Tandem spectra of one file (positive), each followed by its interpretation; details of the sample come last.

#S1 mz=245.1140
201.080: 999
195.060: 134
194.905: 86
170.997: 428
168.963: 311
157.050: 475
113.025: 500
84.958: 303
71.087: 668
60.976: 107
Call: Unknown. RT 10.5 min.

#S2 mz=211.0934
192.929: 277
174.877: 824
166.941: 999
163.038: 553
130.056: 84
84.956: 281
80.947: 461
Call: The ion is C9H16NaO4+. Another ion of the same compound would help confirm this. Some main peaks are unassigned, so the spectrum may be mixed. RT 10.5 min.

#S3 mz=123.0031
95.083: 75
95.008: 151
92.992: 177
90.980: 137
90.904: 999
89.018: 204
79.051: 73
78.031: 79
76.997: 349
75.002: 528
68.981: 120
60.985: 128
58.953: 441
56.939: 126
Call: Likely inorganic or metal-containing ion. This scan alone may not settle the call. Estimated probability 0.70. RT 10.2 min.

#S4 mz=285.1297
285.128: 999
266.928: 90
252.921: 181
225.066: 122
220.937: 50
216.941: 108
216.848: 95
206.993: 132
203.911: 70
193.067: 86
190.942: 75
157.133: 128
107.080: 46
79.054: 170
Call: The ion is C12H22NaO6+. Another ion of the same compound would help confirm this. RT 10.0 min.

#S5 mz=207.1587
132.882: 54
114.905: 48
101.093: 156
89.059: 999 <C4H9O2+ (*CCOCCO)>
63.044: 115 <C2H7O2+ loss of C8H16O2>
57.070: 619 <C4H9+ (*CCCC)>
Call: Likely Triethylene glycol monobutyl ether, CCCCOCCOCCOCCO (C10H22O4, [M+H]+). Class: Organooxygen compounds. Estimated probability 0.89. RT 10.5 min.
Chance of each structure for C10H22O4 [M+H]+: Triethylene glycol monobutyl ether, CCCCOCCOCCOCCO, p=89% | something else, p=11%

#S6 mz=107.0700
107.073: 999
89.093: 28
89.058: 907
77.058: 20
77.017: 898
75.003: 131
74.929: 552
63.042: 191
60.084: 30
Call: Likely Diethylene glycol, OCCOCCO (C4H10O3, [M+H]+). RT 9.9 min.

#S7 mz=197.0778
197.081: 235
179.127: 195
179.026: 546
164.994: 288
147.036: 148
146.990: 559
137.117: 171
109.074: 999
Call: The ion is C8H14NaO4+. Another ion of the same compound would help confirm this. Some main peaks are unassigned, so the spectrum may be mixed. RT 9.9 min.

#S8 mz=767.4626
578.811: 91
185.118: 116 <C10H17O3+>
177.113: 360 <C8H17O4+>
177.090: 95 <C11H13O2+>
159.116: 106 <C12H15+>
149.097: 192 <C10H13O+>
133.085: 619 <C6H13O3+>
131.070: 124 <C6H11O3+>
97.064: 83 <C6H9O+>
89.059: 999 <C4H9O2+>
87.046: 136
83.049: 257 <C5H7O+>
81.034: 215 <C5H5O+>
71.050: 92 <C4H7O+>
Call: Tentative composition C34H71O18+. Another ion of the same compound would help confirm this. Estimated probability 0.66. RT 10.3 min.

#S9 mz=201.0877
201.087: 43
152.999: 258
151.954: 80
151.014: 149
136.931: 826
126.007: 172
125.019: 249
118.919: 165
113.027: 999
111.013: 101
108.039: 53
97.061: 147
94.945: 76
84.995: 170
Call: Tentative composition C11H14NaO2+. Another ion of the same compound would help confirm this. Some main peaks are unassigned, so the spectrum may be mixed. RT 9.9 min.

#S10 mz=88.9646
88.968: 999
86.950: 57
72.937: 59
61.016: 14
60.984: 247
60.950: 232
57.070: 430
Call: Likely inorganic or metal-containing ion. Estimated probability 0.80. RT 10.3 min.

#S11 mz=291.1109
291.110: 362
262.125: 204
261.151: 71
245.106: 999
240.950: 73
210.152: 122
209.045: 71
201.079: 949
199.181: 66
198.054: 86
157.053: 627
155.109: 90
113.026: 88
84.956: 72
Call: Ranked ion formulas (unconfirmed): C11H20N2O5P+, score 0.11; C16H16N2NaO2+, score 0.10. RT 10.5 min.

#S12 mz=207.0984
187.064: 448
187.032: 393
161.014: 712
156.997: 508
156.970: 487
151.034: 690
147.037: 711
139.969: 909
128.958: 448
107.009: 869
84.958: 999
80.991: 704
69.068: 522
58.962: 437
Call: Losses from the precursor: C4H8 to 151.034. RT 9.9 min.

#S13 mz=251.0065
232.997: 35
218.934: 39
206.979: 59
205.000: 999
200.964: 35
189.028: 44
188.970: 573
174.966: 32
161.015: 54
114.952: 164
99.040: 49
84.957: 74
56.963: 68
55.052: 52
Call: Likely inorganic or metal-containing ion. Estimated probability 0.80. RT 10.2 min.

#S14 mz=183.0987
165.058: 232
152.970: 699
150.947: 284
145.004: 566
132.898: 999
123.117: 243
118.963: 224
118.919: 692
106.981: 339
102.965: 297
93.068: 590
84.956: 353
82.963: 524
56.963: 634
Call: No annotation. RT 10.2 min.

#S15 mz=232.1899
232.188: 805 <C12H26NO3+ precursor>
181.988: 40
168.958: 63
161.081: 36
159.117: 45
156.137: 53 <C9H18NO+ loss of C3H8O2>
154.159: 107 <C10H20N+ loss of C2H6O3>
136.931: 62
120.064: 66 <C4H10NO3+ loss of C8H16>
116.069: 999 <C5H10NO2+ loss of C7H16O>
103.063: 67
102.054: 222 <C4H8NO2+ loss of C8H18O>
73.028: 198 <C3H5O2+ loss of C9H21NO>
58.065: 67 <C3H8N+ loss of C9H18O3>
Call: C12H26NO3+; most likely C12H25NO3 as [M+H]+. No structure assigned. Estimated probability 0.83. RT 10.3 min.

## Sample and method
Sample origin: Mus musculus
MS platform: 6545 Q-TOF LC/MS
Study design: Bronchoalveolar lavage fluid from mice with or without induced acute respiratory distress syndrome (ARDS) was profiled by untargeted metabolomics. ARDS mice were treated with engineered extracellular vesicles carrying IL10 or IL4, compared with LPS-only and sham groups and healthy controls.
Health: ARDS model
Material: bronchoalveolar lavage fluid
Treatment: LPS-induced ARDS, no EV
Latitude and longitude as deposited: 40.00 N, 83.02 W
Extract: chloroform-methanol-water (1:3:1)
Data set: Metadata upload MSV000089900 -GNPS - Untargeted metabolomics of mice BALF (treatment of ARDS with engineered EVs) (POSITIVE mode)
